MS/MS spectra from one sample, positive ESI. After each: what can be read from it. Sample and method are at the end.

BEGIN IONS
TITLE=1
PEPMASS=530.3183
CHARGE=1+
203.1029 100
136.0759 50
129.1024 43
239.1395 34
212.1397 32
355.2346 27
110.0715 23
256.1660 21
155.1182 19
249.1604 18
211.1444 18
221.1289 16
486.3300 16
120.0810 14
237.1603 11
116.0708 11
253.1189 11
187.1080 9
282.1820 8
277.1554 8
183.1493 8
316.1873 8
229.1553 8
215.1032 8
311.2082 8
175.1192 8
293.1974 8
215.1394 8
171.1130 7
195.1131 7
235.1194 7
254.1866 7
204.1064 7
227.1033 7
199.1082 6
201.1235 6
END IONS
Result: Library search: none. Ranked ion formulas (unconfirmed): C24H44N5O8+ (score 0.11, explains 100%). Neutral losses: CO2 to 486.3300. By mass alone: 171.1130 C8H15N2O2+, 155.1182 C8H15N2O+, 116.0708 C5H10NO2+, 110.0715 C5H8N3+. Commonly read as 110.0715 (histidine immonium), though other structures fit. RT 133 s.

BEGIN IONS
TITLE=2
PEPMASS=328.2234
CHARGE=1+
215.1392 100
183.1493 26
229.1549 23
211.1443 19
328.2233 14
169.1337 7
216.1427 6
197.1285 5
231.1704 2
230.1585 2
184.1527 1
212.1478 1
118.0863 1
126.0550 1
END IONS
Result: [M+H]+ of C16H29N3O4; a weak lead is CCC(C)C(NC(=O)C1CCCN1C(=O)C(N)C(C)C)C(=O)O or something close to it. RT 127 s.
Candidates for C16H29N3O4 [M+H]+, with the chance of each: Ile-Pro-Val, CCC(C)C(N)C(=O)N1CCCC1C(=O)NC(C(=O)O)C(C)C (28%); Leu-Pro-Val, CC(C)CC(N)C(=O)N1CCCC1C(=O)NC(C(=O)O)C(C)C (14%); Diprotin B, CC(C)CC(NC(=O)C1CCCN1C(=O)C(N)C(C)C)C(=O)O (8%); CCC(C)C(NC(=O)C1CCCN1C(=O)C(N)C(C)C)C(=O)O (6%); other (44%)
Peak assignments: 169.1337 C9H17N2O+ loss of C7H13NO3; 183.1493 C10H19N2O+ loss of C6H11NO3; 197.1285 C10H17N2O2+ loss of C6H13NO2; 211.1443 C11H19N2O2+ loss of C5H11NO2; 215.1392 C10H19N2O3+ loss of C6H11NO; 229.1549 C11H21N2O3+ loss of C5H9NO; 328.2233 C16H30N3O4+ (precursor)

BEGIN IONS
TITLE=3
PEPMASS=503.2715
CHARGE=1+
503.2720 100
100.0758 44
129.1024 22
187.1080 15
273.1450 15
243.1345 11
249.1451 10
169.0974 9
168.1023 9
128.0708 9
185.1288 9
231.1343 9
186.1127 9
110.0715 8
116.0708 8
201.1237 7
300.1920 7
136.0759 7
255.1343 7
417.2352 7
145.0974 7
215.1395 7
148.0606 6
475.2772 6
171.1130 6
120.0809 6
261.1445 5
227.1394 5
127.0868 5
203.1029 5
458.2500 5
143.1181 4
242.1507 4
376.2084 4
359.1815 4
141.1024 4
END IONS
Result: C22H39N4O9+; most likely C22H38N4O9 as [M+H]+. No structure assigned. A better scan would help confirm this. RT 132 s.
Peak assignments: 100.0758 C5H10NO+; 110.0715 C5H8N3+; 116.0708 C5H10NO2+; 127.0868 C6H11N2O+; 128.0708 C6H10NO2+; 141.1024 C7H13N2O+; 143.1181 C7H15N2O+; 145.0974 C6H13N2O2+; 148.0606 C5H10NO4+; 168.1023 C9H14NO2+; 169.0974 C8H13N2O2+; 171.1130 C8H15N2O2+; 185.1288 C9H17N2O2+; 186.1127 C9H16NO3+; 187.1080 C8H15N2O3+; 201.1237 C9H17N2O3+; 203.1029 C8H15N2O4+; 215.1395 C10H19N2O3+; 227.1394 C11H19N2O3+; 231.1343 C10H19N2O4+; 242.1507 C11H20N3O3+; 243.1345 C11H19N2O4+; 249.1451 C10H21N2O5+; 255.1343 C12H19N2O4+; 261.1445 C11H21N2O5+; 273.1450 C12H21N2O5+; 300.1920 C14H26N3O4+; 359.1815 C16H27N2O7+ loss of C6H12N2O2; 376.2084 C16H30N3O7+ loss of C6H9NO2; 417.2352 C18H33N4O7+ loss of C4H6O2; 458.2500 C21H36N3O8+ loss of CH3NO; 475.2772 C21H39N4O8+ loss of CO; 503.2720 C22H39N4O9+ (precursor)

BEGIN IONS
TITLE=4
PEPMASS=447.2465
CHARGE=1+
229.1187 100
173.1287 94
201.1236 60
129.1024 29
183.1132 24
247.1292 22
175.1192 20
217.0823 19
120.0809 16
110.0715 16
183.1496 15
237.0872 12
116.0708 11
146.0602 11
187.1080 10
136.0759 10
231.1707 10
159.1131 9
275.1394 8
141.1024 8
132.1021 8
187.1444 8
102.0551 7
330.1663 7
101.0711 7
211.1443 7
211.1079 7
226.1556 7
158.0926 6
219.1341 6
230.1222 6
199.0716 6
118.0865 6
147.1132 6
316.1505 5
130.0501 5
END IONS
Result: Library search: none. No confident formula. By mass alone: 173.1287 C8H17N2O2+, 159.1131 C7H15N2O2+, 158.0926 C6H12N3O2+, 147.1132 C6H15N2O2+, 141.1024 C7H13N2O+, 132.1021 C6H14NO2+, 130.0501 C5H8NO3+, 118.0865 C5H12NO2+, 116.0708 C5H10NO2+, 110.0715 C5H8N3+, 102.0551 C4H8NO2+, 101.0711 C4H9N2O+. Commonly read as 110.0715 (histidine immonium), though other structures fit. RT 129 s.

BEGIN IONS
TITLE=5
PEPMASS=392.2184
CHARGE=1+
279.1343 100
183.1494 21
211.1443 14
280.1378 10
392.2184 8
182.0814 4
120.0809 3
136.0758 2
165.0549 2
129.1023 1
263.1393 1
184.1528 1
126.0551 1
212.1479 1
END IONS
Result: [M+H]+ of C20H29N3O5; a weak lead is Ile-Pro-Tyr, CCC(C)C(N)C(=O)N1CCCC1C(=O)NC(Cc1ccc(O)cc1)C(=O)O or something close to it. Likely class: Carboxylic acids and derivatives. RT 134 s.
Candidates for C20H29N3O5 [M+H]+, with the chance of each: Ile-Pro-Tyr, CCC(C)C(N)C(=O)N1CCCC1C(=O)NC(Cc1ccc(O)cc1)C(=O)O (16%); Leu-Pro-Tyr, CC(C)CC(N)C(=O)N1CCCC1C(=O)NC(Cc1ccc(O)cc1)C(=O)O (11%); other (73%)
Peak assignments: 183.1494 C10H19N2O+; 211.1443 C11H19N2O2+ loss of C9H11NO3; 279.1343 C14H19N2O4+ loss of C6H11NO; 392.2184 C20H30N3O5+ (precursor)

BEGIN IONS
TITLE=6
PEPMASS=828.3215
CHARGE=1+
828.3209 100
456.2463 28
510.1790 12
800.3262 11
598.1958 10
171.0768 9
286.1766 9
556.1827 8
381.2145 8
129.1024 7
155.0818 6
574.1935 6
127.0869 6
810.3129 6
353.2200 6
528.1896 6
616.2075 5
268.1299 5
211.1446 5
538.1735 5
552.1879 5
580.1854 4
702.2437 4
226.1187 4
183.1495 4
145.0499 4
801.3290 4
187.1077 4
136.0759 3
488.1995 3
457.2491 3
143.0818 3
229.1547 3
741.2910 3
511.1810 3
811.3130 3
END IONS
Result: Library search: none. No confident formula. Neutral losses: H2O to 810.3129, CO to 800.3262. By mass alone: 171.0768 C7H11N2O3+, 155.0818 C7H11N2O2+, 145.0499 C6H9O4+, 143.0818 C6H11N2O2+, 127.0869 C6H11N2O+. RT 135 s.

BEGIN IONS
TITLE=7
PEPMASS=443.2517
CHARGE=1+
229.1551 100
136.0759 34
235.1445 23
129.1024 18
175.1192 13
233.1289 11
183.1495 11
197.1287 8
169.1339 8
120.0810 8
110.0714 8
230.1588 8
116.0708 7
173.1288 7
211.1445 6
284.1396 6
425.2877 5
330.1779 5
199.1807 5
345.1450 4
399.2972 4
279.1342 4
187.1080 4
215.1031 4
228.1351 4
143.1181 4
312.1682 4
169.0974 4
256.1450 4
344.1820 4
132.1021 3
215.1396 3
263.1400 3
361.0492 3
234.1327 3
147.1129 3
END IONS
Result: C20H35N4O7+; most likely C20H34N4O7 as [M+H]+. No structure assigned. A better scan would help confirm this. RT 127 s.
Peak assignments: 110.0714 C5H8N3+; 116.0708 C5H10NO2+; 169.1339 C9H17N2O+; 173.1288 C8H17N2O2+; 175.1192 C6H15N4O2+; 183.1495 C10H19N2O+; 187.1080 C8H15N2O3+; 197.1287 C10H17N2O2+; 199.1807 C11H23N2O+; 211.1445 C11H19N2O2+; 215.1031 C9H15N2O4+; 229.1551 C11H21N2O3+; 233.1289 C13H17N2O2+; 235.1445 C13H19N2O2+; 279.1342 C14H19N2O4+ loss of C6H16N2O3

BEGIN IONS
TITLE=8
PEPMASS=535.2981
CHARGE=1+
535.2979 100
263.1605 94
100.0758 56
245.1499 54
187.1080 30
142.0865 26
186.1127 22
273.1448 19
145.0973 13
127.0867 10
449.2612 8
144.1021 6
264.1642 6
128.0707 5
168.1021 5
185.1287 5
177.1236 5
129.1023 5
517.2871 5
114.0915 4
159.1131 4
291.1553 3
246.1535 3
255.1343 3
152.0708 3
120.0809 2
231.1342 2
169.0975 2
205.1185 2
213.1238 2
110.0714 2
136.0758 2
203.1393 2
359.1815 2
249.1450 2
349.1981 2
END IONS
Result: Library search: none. Ranked ion formulas (unconfirmed): C23H43N4O10+ (score 0.65, explains 97%). Top candidate: [M+H]+ of C23H42N4O10. Assuming C23H43N4O10+: fragments: 517.2871 C23H41N4O9+, 449.2612 C19H37N4O8+, 273.1448 C12H21N2O5+, 263.1605 C11H23N2O5+, 245.1499 C11H21N2O4+, 187.1080 C8H15N2O3+, 186.1127 C9H16NO3+, 185.1287 C9H17N2O2+, 177.1236 C7H17N2O3+, 168.1021 C9H14NO2+, 159.1131 C7H15N2O2+, 145.0973 C6H13N2O2+, 144.1021 C7H14NO2+, 142.0865 C7H12NO2+, 128.0707 C6H10NO2+, 127.0867 C6H11N2O+, 114.0915 C6H12NO+, 100.0758 C5H10NO+. RT 134 s.

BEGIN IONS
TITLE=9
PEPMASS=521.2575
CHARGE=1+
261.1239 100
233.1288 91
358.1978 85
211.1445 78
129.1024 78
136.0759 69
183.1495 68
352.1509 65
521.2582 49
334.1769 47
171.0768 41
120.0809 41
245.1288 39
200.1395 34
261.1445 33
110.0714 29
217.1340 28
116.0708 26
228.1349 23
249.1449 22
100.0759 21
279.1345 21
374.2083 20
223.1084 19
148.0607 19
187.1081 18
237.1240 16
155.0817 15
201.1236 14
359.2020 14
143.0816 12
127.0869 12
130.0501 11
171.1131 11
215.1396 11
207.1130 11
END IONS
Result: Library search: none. No confident formula. By mass alone: 171.1131 C8H15N2O2+, 171.0768 C7H11N2O3+, 155.0817 C7H11N2O2+, 148.0607 C5H10NO4+, 143.0816 C6H11N2O2+, 130.0501 C5H8NO3+, 127.0869 C6H11N2O+, 116.0708 C5H10NO2+, 110.0714 C5H8N3+, 100.0759 C5H10NO+. Commonly read as 110.0714 (histidine immonium), though other structures fit. RT 131 s.

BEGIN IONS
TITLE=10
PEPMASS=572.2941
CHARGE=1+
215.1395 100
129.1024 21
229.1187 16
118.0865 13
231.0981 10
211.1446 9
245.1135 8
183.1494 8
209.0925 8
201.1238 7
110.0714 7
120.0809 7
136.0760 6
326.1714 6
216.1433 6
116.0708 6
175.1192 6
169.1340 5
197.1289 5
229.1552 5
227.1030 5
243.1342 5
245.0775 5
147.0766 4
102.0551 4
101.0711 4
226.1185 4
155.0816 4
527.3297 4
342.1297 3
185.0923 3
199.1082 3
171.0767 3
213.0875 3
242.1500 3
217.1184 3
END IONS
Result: C25H42N5O10+; most likely C25H41N5O10 as [M+H]+. No structure assigned. RT 124 s.
Peak assignments: 101.0711 C4H9N2O+; 102.0551 C4H8NO2+; 110.0714 C5H8N3+; 116.0708 C5H10NO2+; 118.0865 C5H12NO2+; 147.0766 C5H11N2O3+; 155.0816 C7H11N2O2+; 169.1340 C9H17N2O+; 175.1192 C6H15N4O2+; 183.1494 C10H19N2O+; 197.1289 C10H17N2O2+; 201.1238 C9H17N2O3+; 209.0925 C10H13N2O3+; 211.1446 C11H19N2O2+; 215.1395 C10H19N2O3+; 226.1185 C10H16N3O3+; 227.1030 C10H15N2O4+; 229.1187 C10H17N2O4+; 229.1552 C11H21N2O3+; 231.0981 C9H15N2O5+; 243.1342 C11H19N2O4+; 245.0775 C9H13N2O6+; 245.1135 C10H17N2O5+; 326.1714 C15H24N3O5+

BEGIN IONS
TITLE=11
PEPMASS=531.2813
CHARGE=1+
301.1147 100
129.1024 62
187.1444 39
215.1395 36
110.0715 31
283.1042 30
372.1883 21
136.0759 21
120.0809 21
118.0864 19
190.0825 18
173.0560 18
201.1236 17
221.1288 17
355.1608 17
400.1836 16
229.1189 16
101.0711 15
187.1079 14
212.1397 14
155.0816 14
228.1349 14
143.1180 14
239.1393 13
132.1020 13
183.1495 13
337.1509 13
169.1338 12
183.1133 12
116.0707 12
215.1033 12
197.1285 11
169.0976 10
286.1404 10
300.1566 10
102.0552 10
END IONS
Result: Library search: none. Ranked ion formulas (unconfirmed): C27H39N4O7+ (score 0.28, explains 96%). By mass alone: 173.0560 C6H9N2O4+, 169.1338 C9H17N2O+, 169.0976 C8H13N2O2+, 155.0816 C7H11N2O2+, 143.1180 C7H15N2O+, 132.1020 C6H14NO2+, 118.0864 C5H12NO2+, 116.0707 C5H10NO2+, 110.0715 C5H8N3+, 102.0552 C4H8NO2+, 101.0711 C4H9N2O+. Commonly read as 110.0715 (histidine immonium), though other structures fit. RT 123 s.

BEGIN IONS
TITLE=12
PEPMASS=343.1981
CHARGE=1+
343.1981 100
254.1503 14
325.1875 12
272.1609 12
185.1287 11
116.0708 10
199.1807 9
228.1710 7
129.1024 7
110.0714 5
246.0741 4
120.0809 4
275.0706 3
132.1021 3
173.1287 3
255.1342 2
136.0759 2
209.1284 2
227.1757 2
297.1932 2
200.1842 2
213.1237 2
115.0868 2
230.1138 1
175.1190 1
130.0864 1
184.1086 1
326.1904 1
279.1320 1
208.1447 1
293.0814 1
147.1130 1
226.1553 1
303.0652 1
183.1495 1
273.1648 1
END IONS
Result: Tentative composition C15H27N4O5+. RT 129 s.
Peak assignments: 110.0714 C5H8N3+; 115.0868 C5H11N2O+; 116.0708 C5H10NO2+; 130.0864 C6H12NO2+; 132.1021 C6H14NO2+; 147.1130 C6H15N2O2+ loss of C9H12N2O3; 173.1287 C8H17N2O2+ loss of C7H10N2O3; 175.1190 C6H15N4O2+ loss of C9H12O3; 183.1495 C10H19N2O+ loss of C5H8N2O4; 184.1086 C8H14N3O2+ loss of C7H13NO3; 185.1287 C9H17N2O2+ loss of C6H10N2O3; 199.1807 C11H23N2O+ loss of C4H4N2O4; 208.1447 C11H18N3O+ loss of C4H9NO4; 209.1284 C11H17N2O2+ loss of C4H10N2O3; 213.1237 C10H17N2O3+ loss of C5H10N2O2; 226.1553 C11H20N3O2+ loss of C4H7NO3; 227.1757 C12H23N2O2+ loss of C3H4N2O3; 228.1710 C11H22N3O2+ loss of C4H5NO3; 230.1138 C9H16N3O4+ loss of C6H11NO; 254.1503 C12H20N3O3+ loss of C3H7NO2; 255.1342 C12H19N2O4+ loss of C3H8N2O; 272.1609 C12H22N3O4+ loss of C3H5NO; 297.1932 C14H25N4O3+ loss of CH2O2; 325.1875 C15H25N4O4+ loss of H2O; 343.1981 C15H27N4O5+ (precursor)

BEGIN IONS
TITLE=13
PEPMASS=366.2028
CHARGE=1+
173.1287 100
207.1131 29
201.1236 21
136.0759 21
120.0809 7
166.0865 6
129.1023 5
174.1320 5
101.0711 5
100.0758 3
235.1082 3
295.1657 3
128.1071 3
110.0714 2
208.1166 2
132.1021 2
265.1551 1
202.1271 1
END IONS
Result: [M+H]+ of C18H27N3O5; a weak lead is Thr-Val-Phe, CC(C)C(NC(=O)C(N)C(C)O)C(=O)NC(Cc1ccccc1)C(=O)O or something close to it. RT 136 s.
Candidates for C18H27N3O5 [M+H]+, with the chance of each: Thr-Val-Phe, CC(C)C(NC(=O)C(N)C(C)O)C(=O)NC(Cc1ccccc1)C(=O)O (57%); Val-Thr-Phe, CC(C)C(N)C(=O)NC(C(=O)NC(Cc1ccccc1)C(=O)O)C(C)O (3%); other (40%)
Peak assignments: 101.0711 C4H9N2O+; 166.0865 C9H12NO2+; 173.1287 C8H17N2O2+ loss of C10H11NO3; 201.1236 C9H17N2O3+ loss of C9H11NO2; 207.1131 C11H15N2O2+ loss of C7H13NO3

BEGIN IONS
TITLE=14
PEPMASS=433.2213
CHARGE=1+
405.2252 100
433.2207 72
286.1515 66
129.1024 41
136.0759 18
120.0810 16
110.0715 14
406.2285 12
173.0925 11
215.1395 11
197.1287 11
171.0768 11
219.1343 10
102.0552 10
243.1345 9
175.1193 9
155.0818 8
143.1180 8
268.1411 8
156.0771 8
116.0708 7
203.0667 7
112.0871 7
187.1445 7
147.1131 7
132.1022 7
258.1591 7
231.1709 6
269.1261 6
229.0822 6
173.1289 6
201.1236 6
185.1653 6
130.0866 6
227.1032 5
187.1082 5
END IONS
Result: C20H29N6O5+; most likely C20H28N6O5 as [M+H]+. No structure assigned. A better scan would help confirm this. RT 121 s.
Peak assignments: 102.0552 C4H8NO2+; 110.0715 C5H8N3+; 112.0871 C5H10N3+; 116.0708 C5H10NO2+; 130.0866 C6H12NO2+; 132.1022 C6H14NO2+; 143.1180 C7H15N2O+; 147.1131 C6H15N2O2+; 155.0818 C7H11N2O2+; 156.0771 C6H10N3O2+; 171.0768 C7H11N2O3+; 173.0925 C7H13N2O3+; 173.1289 C8H17N2O2+; 175.1193 C6H15N4O2+; 185.1653 C10H21N2O+; 187.1082 C8H15N2O3+; 187.1445 C9H19N2O2+; 197.1287 C10H17N2O2+; 201.1236 C9H17N2O3+; 203.0667 C7H11N2O5+; 215.1395 C10H19N2O3+; 219.1343 C9H19N2O4+; 229.0822 C9H13N2O5+; 231.1709 C11H23N2O3+; 268.1411 C11H18N5O3+ loss of C9H11NO2; 286.1515 C11H20N5O4+ loss of C9H9NO; 405.2252 C19H29N6O4+ loss of CO; 433.2207 C20H29N6O5+ (precursor)

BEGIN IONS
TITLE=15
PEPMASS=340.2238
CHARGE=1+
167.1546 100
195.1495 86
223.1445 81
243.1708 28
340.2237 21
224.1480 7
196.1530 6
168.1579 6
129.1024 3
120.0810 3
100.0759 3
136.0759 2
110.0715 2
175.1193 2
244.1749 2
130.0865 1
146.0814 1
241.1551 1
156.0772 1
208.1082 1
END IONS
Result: Tentative composition C17H30N3O4+. RT 132 s.
Peak assignments: 167.1546 C10H19N2+ loss of C7H11NO4; 195.1495 C11H19N2O+ loss of C6H11NO3; 223.1445 C12H19N2O2+ loss of C5H11NO2; 243.1708 C12H23N2O3+ loss of C5H7NO; 340.2237 C17H30N3O4+ (precursor)

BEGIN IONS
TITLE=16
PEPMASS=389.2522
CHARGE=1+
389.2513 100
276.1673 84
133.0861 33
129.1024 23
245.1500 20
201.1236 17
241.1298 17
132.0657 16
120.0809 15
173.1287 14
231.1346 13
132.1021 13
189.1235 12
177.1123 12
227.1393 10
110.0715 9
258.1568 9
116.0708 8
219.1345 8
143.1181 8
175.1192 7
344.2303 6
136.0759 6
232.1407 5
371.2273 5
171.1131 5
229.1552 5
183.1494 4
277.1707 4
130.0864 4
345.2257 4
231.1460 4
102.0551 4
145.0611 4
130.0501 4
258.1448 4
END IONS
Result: Tentative composition C16H33N6O5+. RT 135 s.
Peak assignments: 102.0551 C4H8NO2+; 110.0715 C5H8N3+; 116.0708 C5H10NO2+; 130.0501 C5H8NO3+; 130.0864 C6H12NO2+; 132.0657 C5H10NO3+; 132.1021 C6H14NO2+; 133.0861 C6H13O3+; 143.1181 C7H15N2O+; 145.0611 C5H9N2O3+; 171.1131 C8H15N2O2+; 173.1287 C8H17N2O2+; 175.1192 C6H15N4O2+; 177.1123 C8H17O4+; 183.1494 C10H19N2O+; 189.1235 C8H17N2O3+; 201.1236 C9H17N2O3+ loss of C7H16N4O2; 219.1345 C9H19N2O4+ loss of C7H14N4O; 227.1393 C11H19N2O3+ loss of C5H14N4O2; 229.1552 C11H21N2O3+ loss of C5H12N4O2; 231.1346 C10H19N2O4+ loss of C6H14N4O; 231.1460 C9H19N4O3+ loss of C7H14N2O2; 241.1298 C10H17N4O3+ loss of C6H16N2O2; 245.1500 C11H21N2O4+ loss of C5H12N4O; 258.1448 C11H20N3O4+ loss of C5H13N3O; 258.1568 C10H20N5O3+ loss of C6H13NO2; 276.1673 C10H22N5O4+ loss of C6H11NO; 344.2303 C15H30N5O4+ loss of CH3NO; 345.2257 C14H29N6O4+ loss of C2H4O; 389.2513 C16H33N6O5+ (precursor)

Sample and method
Organism: Rhodococcus sp. OK270
Acquired on: Q Exactive
Method: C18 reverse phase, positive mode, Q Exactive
Medium: R2A
Extract: methanol-water (1:1)
Strain: Rhodococcus sp. OK270
Material: culture supernatant
Title: Populus trees 153 microbial isolates
